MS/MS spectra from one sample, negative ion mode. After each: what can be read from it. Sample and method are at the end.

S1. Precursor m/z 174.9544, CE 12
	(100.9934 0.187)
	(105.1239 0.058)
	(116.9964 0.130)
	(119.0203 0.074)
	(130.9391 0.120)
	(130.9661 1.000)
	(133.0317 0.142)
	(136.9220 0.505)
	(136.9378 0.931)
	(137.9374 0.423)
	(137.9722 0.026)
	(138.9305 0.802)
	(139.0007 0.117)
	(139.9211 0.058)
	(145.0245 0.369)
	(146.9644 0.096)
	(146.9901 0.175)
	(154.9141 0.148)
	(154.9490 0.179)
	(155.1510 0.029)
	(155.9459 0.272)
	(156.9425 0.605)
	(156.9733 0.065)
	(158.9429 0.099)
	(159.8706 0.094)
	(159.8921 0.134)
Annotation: Tentative composition CH5O6P2-. A better scan would help confirm this. Some main peaks are unassigned, so the spectrum may be mixed. RT 16.5 min.

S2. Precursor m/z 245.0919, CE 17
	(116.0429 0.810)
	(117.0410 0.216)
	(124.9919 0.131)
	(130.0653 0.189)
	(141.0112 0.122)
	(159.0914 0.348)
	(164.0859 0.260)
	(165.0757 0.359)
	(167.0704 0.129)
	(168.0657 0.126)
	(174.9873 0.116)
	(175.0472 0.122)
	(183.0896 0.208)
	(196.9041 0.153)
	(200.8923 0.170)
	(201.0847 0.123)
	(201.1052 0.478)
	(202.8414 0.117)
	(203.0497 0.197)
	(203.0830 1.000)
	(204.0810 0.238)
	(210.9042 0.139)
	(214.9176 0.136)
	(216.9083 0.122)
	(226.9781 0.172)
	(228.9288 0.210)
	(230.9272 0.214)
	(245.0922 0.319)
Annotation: C13H13N2O3-; most likely C13H14N2O3 as [M-H]-. No structure assigned. Some main peaks are unassigned, so the spectrum may be mixed. RT 16.6 min.

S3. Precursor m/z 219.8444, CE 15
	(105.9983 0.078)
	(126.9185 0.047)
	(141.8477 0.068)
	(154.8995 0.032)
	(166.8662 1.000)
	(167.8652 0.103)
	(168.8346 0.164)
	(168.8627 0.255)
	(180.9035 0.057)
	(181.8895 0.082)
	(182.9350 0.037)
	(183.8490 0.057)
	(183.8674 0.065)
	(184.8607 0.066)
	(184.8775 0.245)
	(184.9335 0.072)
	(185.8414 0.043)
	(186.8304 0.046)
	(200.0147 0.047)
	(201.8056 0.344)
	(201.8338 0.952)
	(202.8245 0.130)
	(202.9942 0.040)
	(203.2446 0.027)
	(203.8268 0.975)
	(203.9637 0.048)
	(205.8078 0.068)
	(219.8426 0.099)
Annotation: Likely inorganic or metal-containing ion. RT 16.6 min.

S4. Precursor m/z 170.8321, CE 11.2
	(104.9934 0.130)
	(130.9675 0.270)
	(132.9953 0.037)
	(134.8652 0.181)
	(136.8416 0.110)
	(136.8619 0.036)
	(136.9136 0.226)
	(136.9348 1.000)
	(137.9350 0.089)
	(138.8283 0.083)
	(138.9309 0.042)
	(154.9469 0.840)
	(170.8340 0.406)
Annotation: Likely inorganic or metal-containing ion. RT 16.8 min.

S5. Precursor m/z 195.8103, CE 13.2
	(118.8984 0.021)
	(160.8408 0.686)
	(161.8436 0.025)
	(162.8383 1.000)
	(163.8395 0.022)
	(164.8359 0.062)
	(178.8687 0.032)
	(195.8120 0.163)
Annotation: Likely inorganic or metal-containing ion. RT 16.9 min.

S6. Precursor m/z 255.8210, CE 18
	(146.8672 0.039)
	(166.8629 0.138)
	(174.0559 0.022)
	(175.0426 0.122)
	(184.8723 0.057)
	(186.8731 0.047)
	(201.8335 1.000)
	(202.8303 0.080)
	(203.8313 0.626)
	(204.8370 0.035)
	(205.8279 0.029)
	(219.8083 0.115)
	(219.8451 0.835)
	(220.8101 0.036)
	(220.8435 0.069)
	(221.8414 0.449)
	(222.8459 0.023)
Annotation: Likely inorganic or metal-containing ion. RT 17.0 min.

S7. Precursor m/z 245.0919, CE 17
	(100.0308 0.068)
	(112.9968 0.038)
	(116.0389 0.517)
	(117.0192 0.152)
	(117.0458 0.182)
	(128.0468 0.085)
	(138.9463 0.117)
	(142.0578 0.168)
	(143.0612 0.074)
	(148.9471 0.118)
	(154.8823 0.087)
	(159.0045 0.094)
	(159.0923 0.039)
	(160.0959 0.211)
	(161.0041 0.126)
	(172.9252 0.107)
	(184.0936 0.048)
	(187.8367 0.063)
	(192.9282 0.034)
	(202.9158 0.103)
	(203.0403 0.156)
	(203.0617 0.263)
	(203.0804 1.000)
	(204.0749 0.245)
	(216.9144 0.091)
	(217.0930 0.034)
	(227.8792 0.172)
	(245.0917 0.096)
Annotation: C13H13N2O3-; most likely C13H14N2O3 as [M-H]-. No structure assigned. Some main peaks are unassigned, so the spectrum may be mixed. RT 17.3 min.

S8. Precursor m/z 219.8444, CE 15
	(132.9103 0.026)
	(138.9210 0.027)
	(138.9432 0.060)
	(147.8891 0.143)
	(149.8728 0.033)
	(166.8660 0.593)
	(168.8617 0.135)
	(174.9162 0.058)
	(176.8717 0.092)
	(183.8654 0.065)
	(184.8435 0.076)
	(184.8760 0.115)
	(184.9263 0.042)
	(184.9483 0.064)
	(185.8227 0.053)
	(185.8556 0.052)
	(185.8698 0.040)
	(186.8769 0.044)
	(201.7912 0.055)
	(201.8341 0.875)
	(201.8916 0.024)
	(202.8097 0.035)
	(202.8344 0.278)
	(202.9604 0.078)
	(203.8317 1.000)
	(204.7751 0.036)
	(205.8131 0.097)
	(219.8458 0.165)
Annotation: Likely inorganic or metal-containing ion. RT 17.4 min.

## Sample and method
Species: Homo sapiens
Instrument: Agilent 6550 QTOF
Study design: Case-control metabolomics of follicular fluid from women undergoing IVF, comparing women with unexplained infertility to controls whose male partners had abnormal semen parameters. Samples were analysed by HILIC and reversed-phase LC-MS/MS in positive and negative modes.
Material: follicular fluid
Method: HILIC negative mode
This injection: sample source: Follicular fluid; fertility status: Control
Study: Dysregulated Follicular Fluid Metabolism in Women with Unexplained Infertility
